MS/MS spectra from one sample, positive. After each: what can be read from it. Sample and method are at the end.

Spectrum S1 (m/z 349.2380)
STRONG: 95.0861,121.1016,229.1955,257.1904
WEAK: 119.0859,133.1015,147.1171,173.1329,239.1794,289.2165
Fragments with one fitting formula: 173.1329 C13H17+, 119.0859 C9H11+, 95.0861 C7H11+. No formula scored well. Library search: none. Retention 7.1 min.

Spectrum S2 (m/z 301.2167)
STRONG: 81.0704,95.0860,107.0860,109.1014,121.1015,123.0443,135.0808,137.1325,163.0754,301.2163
Fragments with one fitting formula: 137.1325 C10H17+, 135.0808 C9H11O+, 123.0443 C7H7O2+, 109.1014 C8H13+, 107.0860 C8H11+, 95.0860 C7H11+, 81.0704 C6H9+. No formula scored well. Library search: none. Retention 7.1 min.

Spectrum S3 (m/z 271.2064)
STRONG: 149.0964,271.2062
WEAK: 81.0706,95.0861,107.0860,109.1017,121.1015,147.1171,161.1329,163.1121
Fragments with one fitting formula: 163.1121 C11H15O+, 161.1329 C12H17+, 149.0964 C10H13O+, 109.1017 C8H13+, 107.0860 C8H11+, 95.0861 C7H11+, 81.0706 C6H9+. No formula scored well. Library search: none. Retention 7.2 min.

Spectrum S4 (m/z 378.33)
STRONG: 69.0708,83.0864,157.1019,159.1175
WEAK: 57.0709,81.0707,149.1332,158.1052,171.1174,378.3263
Fragments with one fitting formula: 171.1174 C13H15+, 159.1175 C12H15+, 157.1019 C12H13+, 149.1332 C11H17+, 83.0864 C6H11+, 81.0707 C6H9+. No formula scored well. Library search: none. Retention 7.4 min.

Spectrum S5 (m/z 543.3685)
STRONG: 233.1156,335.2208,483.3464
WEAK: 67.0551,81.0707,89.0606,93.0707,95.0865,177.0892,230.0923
Fragments with one fitting formula: 95.0865 C7H11+, 93.0707 C7H9+, 89.0606 C4H9O2+, 81.0707 C6H9+, 67.0551 C5H7+. Often a marker: 89.0606 (polyethylene glycol unit); isomers are possible. No formula scored well. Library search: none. Retention 7.4 min.

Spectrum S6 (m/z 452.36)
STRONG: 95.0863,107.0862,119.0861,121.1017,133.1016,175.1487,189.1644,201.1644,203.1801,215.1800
[M+H-H2O]+ of C31H48O3; best candidate, uncertain: methyl betulonate, C=C(C)C1CCC2(C(=O)OC)CCC3(C)C(CCC4C5(C)CCC(=O)C(C)(C)C5CCC43C)C12. What was isolated is the M+1 isotope of that ion. Retention 7.4 min.

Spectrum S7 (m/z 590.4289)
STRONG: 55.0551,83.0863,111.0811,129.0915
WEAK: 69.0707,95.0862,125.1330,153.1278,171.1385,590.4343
Fragments with one fitting formula: 171.1385 C10H19O2+, 153.1278 C10H17O+, 129.0915 C7H13O2+, 111.0811 C7H11O+, 83.0863 C6H11+, 69.0707 C5H9+, 55.0551 C4H7+. No formula scored well. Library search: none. Retention 7.4 min.

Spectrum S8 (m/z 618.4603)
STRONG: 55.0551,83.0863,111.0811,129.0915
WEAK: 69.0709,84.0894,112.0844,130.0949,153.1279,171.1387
Fragments with one fitting formula: 171.1387 C10H19O2+, 153.1279 C10H17O+, 129.0915 C7H13O2+, 111.0811 C7H11O+, 83.0863 C6H11+, 55.0551 C4H7+. No formula scored well. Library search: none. Retention 7.4 min.

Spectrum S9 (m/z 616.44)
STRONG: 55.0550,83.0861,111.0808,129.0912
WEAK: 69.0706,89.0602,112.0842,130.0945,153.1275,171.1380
Fragments with one fitting formula: 129.0912 C7H13O2+, 111.0808 C7H11O+, 89.0602 C4H9O2+, 83.0861 C6H11+, 69.0706 C5H9+, 55.0550 C4H7+. No formula scored well. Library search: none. Retention 7.4 min.

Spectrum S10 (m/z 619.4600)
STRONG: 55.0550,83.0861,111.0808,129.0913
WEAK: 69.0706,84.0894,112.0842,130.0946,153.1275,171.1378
Fragments with one fitting formula: 129.0913 C7H13O2+, 111.0808 C7H11O+, 83.0861 C6H11+, 69.0706 C5H9+, 55.0550 C4H7+. No formula scored well. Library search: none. Retention 7.4 min.

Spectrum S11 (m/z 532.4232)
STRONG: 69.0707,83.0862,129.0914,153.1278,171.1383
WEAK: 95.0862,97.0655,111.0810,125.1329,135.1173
Fragments with one fitting formula: 171.1383 C10H19O2+, 153.1278 C10H17O+, 129.0914 C7H13O2+, 125.1329 C9H17+, 111.0810 C7H11O+, 97.0655 C6H9O+, 95.0862 C7H11+, 83.0862 C6H11+, 69.0707 C5H9+. No formula scored well. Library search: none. Retention 7.5 min.

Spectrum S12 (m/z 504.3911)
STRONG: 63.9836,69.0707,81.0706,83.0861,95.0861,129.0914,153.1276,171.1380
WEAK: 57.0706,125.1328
Fragments with one fitting formula: 129.0914 C7H13O2+, 125.1328 C9H17+, 95.0861 C7H11+, 83.0861 C6H11+, 81.0706 C6H9+, 69.0707 C5H9+, 57.0706 C4H9+. No formula scored well. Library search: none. Retention 7.5 min.

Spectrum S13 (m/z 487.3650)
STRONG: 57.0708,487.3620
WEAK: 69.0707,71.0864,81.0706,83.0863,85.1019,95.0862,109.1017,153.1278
Fragments with one fitting formula: 153.1278 C10H17O+, 109.1017 C8H13+, 95.0862 C7H11+, 85.1019 C6H13+, 83.0863 C6H11+, 81.0706 C6H9+, 71.0864 C5H11+, 69.0707 C5H9+, 57.0708 C4H9+. No formula scored well. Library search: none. Retention 7.5 min.

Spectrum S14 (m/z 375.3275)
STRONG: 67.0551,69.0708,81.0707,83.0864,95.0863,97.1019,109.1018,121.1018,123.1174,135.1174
Fragments with one fitting formula: 109.1018 C8H13+, 97.1019 C7H13+, 95.0863 C7H11+, 83.0864 C6H11+, 81.0707 C6H9+, 69.0708 C5H9+, 67.0551 C5H7+. No formula scored well. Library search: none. Retention 7.5 min.

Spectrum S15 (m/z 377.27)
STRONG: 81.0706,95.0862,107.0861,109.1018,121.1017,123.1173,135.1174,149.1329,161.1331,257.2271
Fragments with one fitting formula: 161.1331 C12H17+, 149.1329 C11H17+, 109.1018 C8H13+, 107.0861 C8H11+, 95.0862 C7H11+, 81.0706 C6H9+. No formula scored well. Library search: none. Retention 7.6 min.

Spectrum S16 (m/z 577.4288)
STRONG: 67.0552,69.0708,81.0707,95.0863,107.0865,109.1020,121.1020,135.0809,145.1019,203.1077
Fragments with one fitting formula: 145.1019 C11H13+, 135.0809 C9H11O+, 109.1020 C8H13+, 107.0865 C8H11+, 95.0863 C7H11+, 81.0707 C6H9+, 69.0708 C5H9+. No formula scored well. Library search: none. Retention 7.6 min.

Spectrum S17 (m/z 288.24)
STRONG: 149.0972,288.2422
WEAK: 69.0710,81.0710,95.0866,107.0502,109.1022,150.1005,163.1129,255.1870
Tentatively 14-Isopropylpodocarpa-8,11,13-trien-13-ol, CC(C)c1c(O)ccc2c1CCC1C(C)(C)CCCC21C or a related isomer (C20H30O, [M+H]+). What was isolated is the M+1 isotope of that ion. Retention 7.6 min.

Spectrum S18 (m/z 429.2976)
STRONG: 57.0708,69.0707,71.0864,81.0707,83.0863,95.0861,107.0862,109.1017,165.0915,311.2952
Fragments with one fitting formula: 109.1017 C8H13+, 107.0862 C8H11+, 95.0861 C7H11+, 83.0863 C6H11+, 81.0707 C6H9+, 71.0864 C5H11+, 69.0707 C5H9+, 57.0708 C4H9+. No formula scored well. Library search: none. Retention 7.8 min.

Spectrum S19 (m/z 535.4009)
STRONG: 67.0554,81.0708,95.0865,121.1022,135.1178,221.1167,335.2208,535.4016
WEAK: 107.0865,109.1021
Fragments with one fitting formula: 109.1021 C8H13+, 107.0865 C8H11+, 81.0708 C6H9+. No formula scored well. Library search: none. Retention 7.8 min.

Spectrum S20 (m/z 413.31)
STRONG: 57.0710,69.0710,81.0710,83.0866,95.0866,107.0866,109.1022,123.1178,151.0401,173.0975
Fragments with one fitting formula: 109.1022 C8H13+. No formula scored well. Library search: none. Retention 7.8 min.

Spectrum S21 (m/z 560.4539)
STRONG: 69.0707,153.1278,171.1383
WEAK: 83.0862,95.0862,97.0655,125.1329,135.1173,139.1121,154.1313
Fragments with one fitting formula: 171.1383 C10H19O2+, 153.1278 C10H17O+, 139.1121 C9H15O+, 125.1329 C9H17+, 97.0655 C6H9O+, 95.0862 C7H11+, 83.0862 C6H11+, 69.0707 C5H9+. No formula scored well. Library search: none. Retention 7.9 min.

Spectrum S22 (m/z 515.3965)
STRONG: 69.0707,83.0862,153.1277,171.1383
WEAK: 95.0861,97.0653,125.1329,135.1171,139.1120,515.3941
Fragments with one fitting formula: 153.1277 C10H17O+, 139.1120 C9H15O+, 125.1329 C9H17+, 97.0653 C6H9O+, 95.0861 C7H11+, 83.0862 C6H11+, 69.0707 C5H9+. No formula scored well. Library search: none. Retention 7.9 min.

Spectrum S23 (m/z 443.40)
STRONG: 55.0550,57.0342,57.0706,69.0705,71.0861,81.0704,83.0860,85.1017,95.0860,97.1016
Fragments with one fitting formula: 97.1016 C7H13+, 95.0860 C7H11+, 85.1017 C6H13+, 83.0860 C6H11+, 81.0704 C6H9+, 71.0861 C5H11+, 69.0705 C5H9+, 57.0706 C4H9+, 57.0342 C3H5O+, 55.0550 C4H7+. No formula scored well. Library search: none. Retention 7.9 min.

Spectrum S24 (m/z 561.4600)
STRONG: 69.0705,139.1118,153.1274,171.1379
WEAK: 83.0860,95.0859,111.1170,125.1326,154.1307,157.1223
Fragments with one fitting formula: 125.1326 C9H17+, 111.1170 C8H15+, 95.0859 C7H11+, 83.0860 C6H11+, 69.0705 C5H9+. No formula scored well. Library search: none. Retention 8.0 min.

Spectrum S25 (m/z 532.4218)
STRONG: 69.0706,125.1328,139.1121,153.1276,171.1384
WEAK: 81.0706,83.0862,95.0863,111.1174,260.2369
Fragments with one fitting formula: 171.1384 C10H19O2+, 153.1276 C10H17O+, 139.1121 C9H15O+, 125.1328 C9H17+, 111.1174 C8H15+, 95.0863 C7H11+, 83.0862 C6H11+, 81.0706 C6H9+, 69.0706 C5H9+. No formula scored well. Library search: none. Retention 8.0 min.

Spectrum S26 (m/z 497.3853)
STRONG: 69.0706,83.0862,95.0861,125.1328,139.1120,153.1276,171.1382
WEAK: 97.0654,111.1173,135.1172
Fragments with one fitting formula: 153.1276 C10H17O+, 139.1120 C9H15O+, 125.1328 C9H17+, 111.1173 C8H15+, 97.0654 C6H9O+, 95.0861 C7H11+, 83.0862 C6H11+, 69.0706 C5H9+. No formula scored well. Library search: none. Retention 8.0 min.

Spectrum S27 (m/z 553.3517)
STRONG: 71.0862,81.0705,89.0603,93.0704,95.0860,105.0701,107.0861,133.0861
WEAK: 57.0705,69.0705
Fragments with one fitting formula: 107.0861 C8H11+, 105.0701 C8H9+, 95.0860 C7H11+, 93.0704 C7H9+, 89.0603 C4H9O2+, 81.0705 C6H9+, 71.0862 C5H11+, 69.0705 C5H9+, 57.0705 C4H9+. Often a marker: 89.0603 (polyethylene glycol unit); isomers are possible. No formula scored well. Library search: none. Retention 8.0 min.

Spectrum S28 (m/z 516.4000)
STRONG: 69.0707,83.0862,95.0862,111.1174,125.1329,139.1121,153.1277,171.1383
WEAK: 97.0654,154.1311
Fragments with one fitting formula: 171.1383 C10H19O2+, 153.1277 C10H17O+, 139.1121 C9H15O+, 125.1329 C9H17+, 111.1174 C8H15+, 97.0654 C6H9O+, 95.0862 C7H11+, 83.0862 C6H11+, 69.0707 C5H9+. No formula scored well. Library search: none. Retention 8.0 min.

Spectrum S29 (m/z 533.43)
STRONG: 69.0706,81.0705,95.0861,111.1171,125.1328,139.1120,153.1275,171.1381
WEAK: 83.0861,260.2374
Fragments with one fitting formula: 139.1120 C9H15O+, 125.1328 C9H17+, 111.1171 C8H15+, 95.0861 C7H11+, 83.0861 C6H11+, 81.0705 C6H9+, 69.0706 C5H9+. No formula scored well. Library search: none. Retention 8.0 min.

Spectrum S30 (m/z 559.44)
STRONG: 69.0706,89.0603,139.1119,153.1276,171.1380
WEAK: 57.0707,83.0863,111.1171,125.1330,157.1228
Fragments with one fitting formula: 157.1228 C9H17O2+, 139.1119 C9H15O+, 125.1330 C9H17+, 111.1171 C8H15+, 89.0603 C4H9O2+, 83.0863 C6H11+, 69.0706 C5H9+, 57.0707 C4H9+. Often a marker: 89.0603 (polyethylene glycol unit); isomers are possible. No formula scored well. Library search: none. Retention 8.0 min.

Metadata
Species: Euphorbiaceae
MS platform: Q-Exactive Plus
Preparation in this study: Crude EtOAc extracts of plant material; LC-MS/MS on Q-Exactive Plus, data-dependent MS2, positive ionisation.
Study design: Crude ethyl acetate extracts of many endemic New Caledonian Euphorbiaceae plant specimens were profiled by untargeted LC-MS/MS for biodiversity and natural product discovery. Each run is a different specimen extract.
Material: plant crude extract
Extract: ethyl acetate
Setting: New Caledonia
Method: Q-Exactive Plus, ddMS2, positive mode
Dataset: New Caledonian Euphorbiaceae part2
Repository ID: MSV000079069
